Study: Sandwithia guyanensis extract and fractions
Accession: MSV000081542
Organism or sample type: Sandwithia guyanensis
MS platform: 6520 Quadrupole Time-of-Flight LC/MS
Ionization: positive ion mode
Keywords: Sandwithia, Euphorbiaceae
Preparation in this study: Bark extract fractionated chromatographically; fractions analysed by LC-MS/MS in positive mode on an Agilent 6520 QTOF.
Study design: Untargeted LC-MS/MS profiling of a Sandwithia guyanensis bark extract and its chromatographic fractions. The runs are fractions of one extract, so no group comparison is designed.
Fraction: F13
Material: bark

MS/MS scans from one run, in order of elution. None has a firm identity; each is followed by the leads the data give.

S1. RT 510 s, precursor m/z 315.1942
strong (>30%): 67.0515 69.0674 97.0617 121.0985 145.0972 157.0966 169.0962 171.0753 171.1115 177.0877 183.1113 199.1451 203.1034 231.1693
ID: Best ion formula, uncertain: C20H27O3+. Some main peaks are unassigned, so the spectrum may be mixed.

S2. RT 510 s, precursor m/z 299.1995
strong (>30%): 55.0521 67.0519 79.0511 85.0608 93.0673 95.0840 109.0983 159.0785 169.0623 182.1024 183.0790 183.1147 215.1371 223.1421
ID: The ion is C20H27O2+. This scan alone may not settle the call. Some main peaks are unassigned, so the spectrum may be mixed.

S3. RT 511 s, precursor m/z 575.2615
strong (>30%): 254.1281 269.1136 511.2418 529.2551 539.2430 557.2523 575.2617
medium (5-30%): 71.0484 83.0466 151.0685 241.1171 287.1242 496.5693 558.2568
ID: Best ion formula, uncertain: C34H39O8+. This scan alone may not settle the call. Some main peaks are unassigned, so the spectrum may be mixed.

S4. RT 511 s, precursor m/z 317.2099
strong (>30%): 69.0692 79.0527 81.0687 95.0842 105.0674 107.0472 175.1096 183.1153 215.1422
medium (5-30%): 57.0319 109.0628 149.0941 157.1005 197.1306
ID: The ion is C20H29O3+. Some main peaks are unassigned, so the spectrum may be mixed.

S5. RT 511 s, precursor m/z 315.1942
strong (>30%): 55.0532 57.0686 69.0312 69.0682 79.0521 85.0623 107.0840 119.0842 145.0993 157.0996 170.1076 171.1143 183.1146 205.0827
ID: Best ion formula, uncertain: C20H27O3+. Some main peaks are unassigned, so the spectrum may be mixed.

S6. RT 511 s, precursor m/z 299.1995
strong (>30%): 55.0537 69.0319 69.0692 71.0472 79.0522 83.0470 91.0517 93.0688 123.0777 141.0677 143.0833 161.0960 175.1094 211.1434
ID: The ion is C20H27O2+. Some main peaks are unassigned, so the spectrum may be mixed.

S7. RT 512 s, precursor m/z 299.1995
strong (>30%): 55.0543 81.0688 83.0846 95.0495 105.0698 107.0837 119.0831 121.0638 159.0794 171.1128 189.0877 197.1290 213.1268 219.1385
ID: Best ion formula, uncertain: C20H27O2+.

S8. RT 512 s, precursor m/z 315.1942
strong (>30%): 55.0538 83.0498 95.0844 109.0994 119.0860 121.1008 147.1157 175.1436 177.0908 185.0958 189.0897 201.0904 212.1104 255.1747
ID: The ion is C20H27O3+.

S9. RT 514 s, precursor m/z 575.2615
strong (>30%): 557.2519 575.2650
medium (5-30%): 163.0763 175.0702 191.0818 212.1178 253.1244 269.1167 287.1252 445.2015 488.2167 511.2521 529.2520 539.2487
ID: Best ion formula, uncertain: C34H39O8+. This scan alone may not settle the call.

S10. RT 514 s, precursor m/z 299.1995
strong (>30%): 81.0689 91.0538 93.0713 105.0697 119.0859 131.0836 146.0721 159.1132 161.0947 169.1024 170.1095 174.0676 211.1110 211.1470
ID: The ion is C20H27O2+.

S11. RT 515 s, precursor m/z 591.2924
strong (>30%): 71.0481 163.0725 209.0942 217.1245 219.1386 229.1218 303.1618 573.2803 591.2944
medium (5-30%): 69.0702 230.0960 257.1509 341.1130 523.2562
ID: Fragments with one fitting formula: 69.0702 C5H9+. No formula scored well. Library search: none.

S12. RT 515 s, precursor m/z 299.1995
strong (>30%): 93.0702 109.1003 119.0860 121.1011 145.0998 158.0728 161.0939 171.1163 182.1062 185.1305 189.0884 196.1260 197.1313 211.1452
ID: The ion is C20H27O2+.

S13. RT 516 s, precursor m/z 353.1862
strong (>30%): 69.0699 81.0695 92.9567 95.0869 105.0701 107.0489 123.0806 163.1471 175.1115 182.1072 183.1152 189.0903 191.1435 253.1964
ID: Fragments with one fitting formula: 123.0806 C8H11O+, 105.0701 C8H9+, 81.0695 C6H9+, 69.0699 C5H9+. No formula scored well. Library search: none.

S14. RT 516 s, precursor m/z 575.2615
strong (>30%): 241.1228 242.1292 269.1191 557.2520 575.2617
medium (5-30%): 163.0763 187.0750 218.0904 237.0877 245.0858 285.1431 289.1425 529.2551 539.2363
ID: Best ion formula, uncertain: C34H39O8+. This scan alone may not settle the call.

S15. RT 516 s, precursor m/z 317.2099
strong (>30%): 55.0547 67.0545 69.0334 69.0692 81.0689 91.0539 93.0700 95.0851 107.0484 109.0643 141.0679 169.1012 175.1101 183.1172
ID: Ion C20H29O3+, likely [M+H]+ of C20H28O3; structure open. (p = 0.87).
Peak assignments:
- m/z 55.0547 C4H7+
- m/z 67.0545 C5H7+
- m/z 69.0334 C4H5O+
- m/z 69.0692 C5H9+
- m/z 91.0539 C7H7+
- m/z 93.0700 C7H9+
- m/z 95.0851 C7H11+
- m/z 107.0484 C7H7O+
- m/z 109.0643 C7H9O+
- m/z 169.1012 C13H13+ (loss of C7H16O3)
- m/z 183.1172 C14H15+ (loss of C6H14O3)

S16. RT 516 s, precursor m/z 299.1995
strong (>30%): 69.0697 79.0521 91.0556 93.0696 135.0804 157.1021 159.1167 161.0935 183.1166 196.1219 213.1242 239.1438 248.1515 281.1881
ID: The ion is C20H27O2+.

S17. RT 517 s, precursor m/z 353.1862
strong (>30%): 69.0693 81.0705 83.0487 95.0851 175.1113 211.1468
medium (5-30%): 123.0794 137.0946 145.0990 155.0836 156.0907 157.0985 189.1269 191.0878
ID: Fragments with one fitting formula: 95.0851 C7H11+, 81.0705 C6H9+, 69.0693 C5H9+. No formula scored well. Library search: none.

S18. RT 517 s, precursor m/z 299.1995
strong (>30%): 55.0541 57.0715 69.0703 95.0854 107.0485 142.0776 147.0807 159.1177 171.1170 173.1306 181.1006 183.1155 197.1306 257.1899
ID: Best ion formula, uncertain: C20H27O2+. (p = 0.85).
Peak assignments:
- m/z 55.0541 C4H7+
- m/z 69.0703 C5H9+
- m/z 95.0854 C7H11+
- m/z 107.0485 C7H7O+ (loss of C13H20O)
- m/z 142.0776 C11H10+•
- m/z 147.0807 C10H11O+ (loss of C10H16O)
- m/z 159.1177 C12H15+ (loss of C8H12O2)
- m/z 171.1170 C13H15+ (loss of C7H12O2)
- m/z 181.1006 C14H13+ (loss of C6H14O2)
- m/z 257.1899 C18H25O+ (loss of C2H2O)

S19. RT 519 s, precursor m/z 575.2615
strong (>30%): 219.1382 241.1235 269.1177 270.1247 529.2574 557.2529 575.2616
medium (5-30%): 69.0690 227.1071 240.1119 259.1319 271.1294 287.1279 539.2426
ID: Best ion formula, uncertain: C34H39O8+. (p = 0.81).
Peak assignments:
- m/z 69.0690 C5H9+
- m/z 219.1382 C14H19O2+
- m/z 227.1071 C15H15O2+
- m/z 241.1235 C16H17O2+
- m/z 259.1319 C16H19O3+
- m/z 269.1177 C17H17O3+
- m/z 270.1247 C17H18O3+•
- m/z 287.1279 C17H19O4+
- m/z 529.2574 C33H37O6+ (loss of CH2O2)
- m/z 539.2426 C34H35O6+ (loss of 2 H2O)
- m/z 557.2529 C34H37O7+ (loss of H2O)
- m/z 575.2616 C34H39O8+ (precursor)

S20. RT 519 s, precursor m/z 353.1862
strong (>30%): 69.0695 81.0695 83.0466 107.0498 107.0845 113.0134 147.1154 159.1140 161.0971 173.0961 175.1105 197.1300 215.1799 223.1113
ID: Fragments with one fitting formula: 107.0498 C7H7O+, 81.0695 C6H9+, 69.0695 C5H9+. No formula scored well. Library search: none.

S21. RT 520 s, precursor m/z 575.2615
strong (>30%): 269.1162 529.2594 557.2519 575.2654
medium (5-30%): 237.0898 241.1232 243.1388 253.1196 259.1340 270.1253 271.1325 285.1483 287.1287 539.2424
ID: Best ion formula, uncertain: C34H39O8+. (p = 0.65).
Peak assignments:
- m/z 241.1232 C16H17O2+
- m/z 243.1388 C16H19O2+
- m/z 259.1340 C16H19O3+
- m/z 269.1162 C17H17O3+
- m/z 270.1253 C17H18O3+•
- m/z 271.1325 C17H19O3+
- m/z 285.1483 C18H21O3+
- m/z 287.1287 C17H19O4+
- m/z 529.2594 C33H37O6+ (loss of CH2O2)
- m/z 539.2424 C34H35O6+ (loss of 2 H2O)
- m/z 557.2519 C34H37O7+ (loss of H2O)
- m/z 575.2654 C34H39O8+ (precursor)

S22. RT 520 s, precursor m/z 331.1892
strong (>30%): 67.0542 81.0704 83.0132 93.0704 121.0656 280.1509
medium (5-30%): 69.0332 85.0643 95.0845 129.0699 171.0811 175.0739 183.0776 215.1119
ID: Ion C20H27O4+, likely [M+H]+ of C20H26O4; structure open. (p = 0.80).
Peak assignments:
- m/z 67.0542 C5H7+
- m/z 69.0332 C4H5O+
- m/z 81.0704 C6H9+
- m/z 83.0132 C4H3O2+
- m/z 85.0643 C5H9O+
- m/z 93.0704 C7H9+
- m/z 121.0656 C8H9O+
- m/z 129.0699 C10H9+
- m/z 171.0811 C12H11O+ (loss of C8H16O3)
Chance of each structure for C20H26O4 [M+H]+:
- Jolkinolide B, CC1=C2C3OC34CCC3C(C)(C)CCCC3(C)C4C3OC23OC1=O: 0.20
- something else: 0.80

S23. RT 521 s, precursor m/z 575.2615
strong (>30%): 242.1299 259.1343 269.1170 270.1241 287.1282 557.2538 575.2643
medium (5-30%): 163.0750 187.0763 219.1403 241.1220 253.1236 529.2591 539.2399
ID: Best ion formula, uncertain: C34H39O8+. (p = 0.80).
Peak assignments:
- m/z 163.0750 C10H11O2+
- m/z 187.0763 C12H11O2+
- m/z 241.1220 C16H17O2+
- m/z 242.1299 C16H18O2+•
- m/z 253.1236 C17H17O2+
- m/z 269.1170 C17H17O3+
- m/z 270.1241 C17H18O3+•
- m/z 287.1282 C17H19O4+
- m/z 529.2591 C33H37O6+ (loss of CH2O2)
- m/z 557.2538 C34H37O7+ (loss of H2O)
- m/z 575.2643 C34H39O8+ (precursor)

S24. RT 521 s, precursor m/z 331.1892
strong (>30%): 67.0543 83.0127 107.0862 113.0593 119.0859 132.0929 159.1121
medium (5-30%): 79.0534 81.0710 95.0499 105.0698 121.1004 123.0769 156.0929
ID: Ion C20H27O4+, likely [M+H]+ of C20H26O4; structure open. (p = 0.77).
Peak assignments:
- m/z 67.0543 C5H7+
- m/z 79.0534 C6H7+
- m/z 83.0127 C4H3O2+
- m/z 95.0499 C6H7O+
- m/z 105.0698 C8H9+
- m/z 107.0862 C8H11+
- m/z 113.0593 C6H9O2+
- m/z 119.0859 C9H11+
- m/z 121.1004 C9H13+
- m/z 132.0929 C10H12+•
- m/z 156.0929 C12H12+•

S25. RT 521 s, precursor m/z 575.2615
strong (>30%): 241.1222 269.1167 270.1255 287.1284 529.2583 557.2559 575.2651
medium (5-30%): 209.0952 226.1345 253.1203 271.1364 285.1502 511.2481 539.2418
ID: Best ion formula, uncertain: C34H39O8+. (p = 0.65).
Peak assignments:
- m/z 209.0952 C15H13O+
- m/z 226.1345 C16H18O+•
- m/z 241.1222 C16H17O2+
- m/z 269.1167 C17H17O3+
- m/z 270.1255 C17H18O3+•
- m/z 287.1284 C17H19O4+
- m/z 511.2481 C33H35O5+ (loss of CH2O2 + H2O)
- m/z 529.2583 C33H37O6+ (loss of CH2O2)
- m/z 539.2418 C34H35O6+ (loss of 2 H2O)
- m/z 557.2559 C34H37O7+ (loss of H2O)
- m/z 575.2651 C34H39O8+ (precursor)

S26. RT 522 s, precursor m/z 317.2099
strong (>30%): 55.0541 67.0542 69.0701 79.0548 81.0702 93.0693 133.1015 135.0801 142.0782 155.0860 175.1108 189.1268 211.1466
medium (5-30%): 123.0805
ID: Ion C20H29O3+, likely [M+H]+ of C20H28O3; structure open. (p = 1.00).
Peak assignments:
- m/z 55.0541 C4H7+
- m/z 67.0542 C5H7+
- m/z 69.0701 C5H9+
- m/z 79.0548 C6H7+
- m/z 81.0702 C6H9+
- m/z 93.0693 C7H9+
- m/z 123.0805 C8H11O+ (loss of C12H18O2)
- m/z 133.1015 C10H13+ (loss of C10H16O3)
- m/z 135.0801 C9H11O+ (loss of C11H18O2)
- m/z 142.0782 C11H10+•
- m/z 155.0860 C12H11+ (loss of C8H18O3)
- m/z 189.1268 C13H17O+ (loss of C7H12O2)
Chance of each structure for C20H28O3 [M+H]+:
- hydroxyretinoate, CC(C=CC1=C(C)C(O)CCC1(C)C)=CC=CC(C)=CC(=O)O: 0.17
- 5,6-epoxyretinoate, CC(C=CC12OC1(C)CCCC2(C)C)=CC=CC(C)=CC(=O)O: 0.11
- C=CC1(C)CC2CCC3C(C)(C(=O)O)CCCC3(C)C2=CC1=O: 0.06
- seco-Hinokiol, C=C(C)C1CCc2cc(C(C)C)c(O)cc2C1(C)CCC(=O)O: 0.05
- CC(C)c1ccc2c(c1)C(O)CC1C(C)(C(=O)O)CCCC21C: 0.05
- something else: 0.56

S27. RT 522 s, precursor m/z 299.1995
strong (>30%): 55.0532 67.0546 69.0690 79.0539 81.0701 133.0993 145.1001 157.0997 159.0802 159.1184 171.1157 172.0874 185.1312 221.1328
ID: The ion is C20H27O2+.

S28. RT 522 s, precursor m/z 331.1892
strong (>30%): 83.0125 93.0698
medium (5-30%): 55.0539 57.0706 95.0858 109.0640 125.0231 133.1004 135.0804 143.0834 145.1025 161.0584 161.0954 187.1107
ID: Ion C20H27O4+, likely [M+H]+ of C20H26O4; structure open. (p = 0.81).
Peak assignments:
- m/z 55.0539 C4H7+
- m/z 57.0706 C4H9+
- m/z 83.0125 C4H3O2+
- m/z 93.0698 C7H9+
- m/z 95.0858 C7H11+
- m/z 109.0640 C7H9O+
- m/z 125.0231 C6H5O3+
- m/z 133.1004 C10H13+ (loss of C10H14O4)
- m/z 135.0804 C9H11O+ (loss of C11H16O3)
- m/z 161.0954 C11H13O+ (loss of C9H14O3)

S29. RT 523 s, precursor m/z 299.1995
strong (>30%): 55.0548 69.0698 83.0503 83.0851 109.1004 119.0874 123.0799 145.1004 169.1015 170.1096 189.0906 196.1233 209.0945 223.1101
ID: Best ion formula, uncertain: C20H27O2+. (p = 0.90).
Peak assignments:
- m/z 55.0548 C4H7+
- m/z 69.0698 C5H9+
- m/z 83.0851 C6H11+
- m/z 109.1004 C8H13+ (loss of C12H14O2)
- m/z 123.0799 C8H11O+ (loss of C12H16O)
- m/z 145.1004 C11H13+ (loss of C9H14O2)
- m/z 169.1015 C13H13+ (loss of C7H14O2)
- m/z 170.1096 C13H14+•
- m/z 189.0906 C12H13O2+ (loss of C8H14)
